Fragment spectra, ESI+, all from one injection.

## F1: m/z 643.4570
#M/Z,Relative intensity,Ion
57.071,77.9,C4H9+
71.086,52.1,C5H11+
81.071,51.2,C6H9+
95.050,65.2,C6H7O+
95.086,62.5,C7H11+
211.112,38.2,C15H15O+
225.127,35.7,
285.242,72.1,
323.201,100.0,
341.212,98.4,
Annotation?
Ion formula probably C39H63O7+.

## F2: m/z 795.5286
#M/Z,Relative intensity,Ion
57.071,77.5,C4H9+
67.055,19.0,C5H7+
71.086,79.2,C5H11+
81.071,35.8,C6H9+
83.086,37.0,C6H11+
85.102,57.7,C6H13+
95.086,63.2,C7H11+
97.102,24.8,C7H13+
109.102,36.3,C8H13+
313.274,100.0,
What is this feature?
Ion formula probably C41H79O12S+.

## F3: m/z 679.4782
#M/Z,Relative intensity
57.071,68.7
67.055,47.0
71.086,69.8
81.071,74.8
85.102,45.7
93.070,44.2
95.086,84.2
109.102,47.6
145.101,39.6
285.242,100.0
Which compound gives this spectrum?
Fragments with one fitting formula: 109.102 C8H13+, 95.086 C7H11+, 93.070 C7H9+, 85.102 C6H13+, 81.071 C6H9+, 71.086 C5H11+, 67.055 C5H7+.

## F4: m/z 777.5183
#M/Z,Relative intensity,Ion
57.071,100.0,C4H9+
67.055,32.4,C5H7+
71.086,78.2,C5H11+
81.071,50.1,C6H9+
83.086,37.5,C6H11+
85.102,55.1,C6H13+
95.086,77.7,C7H11+
109.029,35.0,C6H5O2+
109.102,41.5,C8H13+
313.273,36.7,
Which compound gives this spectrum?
A weak lead: SQDG 32:0, C41H78O12S, [M+H-H2O]+.

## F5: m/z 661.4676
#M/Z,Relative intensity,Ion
57.071,95.8,C4H9+
71.086,60.5,C5H11+
81.071,62.6,C6H9+
85.102,43.2,C6H13+
95.086,81.6,C7H11+
109.102,48.2,C8H13+
285.242,100.0,
299.200,69.6,
323.201,57.0,
341.211,88.8,
What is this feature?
Ion formula probably C39H65O8+. Another ion of the same compound would help confirm this.

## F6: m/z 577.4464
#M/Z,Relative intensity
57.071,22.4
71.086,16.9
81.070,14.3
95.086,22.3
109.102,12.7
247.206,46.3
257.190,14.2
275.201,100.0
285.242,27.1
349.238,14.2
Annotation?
Fragments with one fitting formula: 109.102 C8H13+, 95.086 C7H11+, 81.070 C6H9+, 71.086 C5H11+.

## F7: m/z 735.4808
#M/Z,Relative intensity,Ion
57.071,42.8,C4H9+
81.071,63.6,C6H9+
85.102,46.5,C6H13+
95.086,67.8,C7H11+
109.102,53.6,C8H13+
125.096,100.0,C8H13O+
141.127,66.1,C9H17O+
155.107,98.0,C9H15O2+
223.206,55.7,
251.201,40.5,
What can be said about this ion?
Ion formula probably C38H72O11P+.

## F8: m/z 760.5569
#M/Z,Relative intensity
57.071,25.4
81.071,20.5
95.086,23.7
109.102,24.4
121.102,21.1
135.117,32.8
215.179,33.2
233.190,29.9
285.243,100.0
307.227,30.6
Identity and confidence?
Ion formula probably C41H78NO11+.
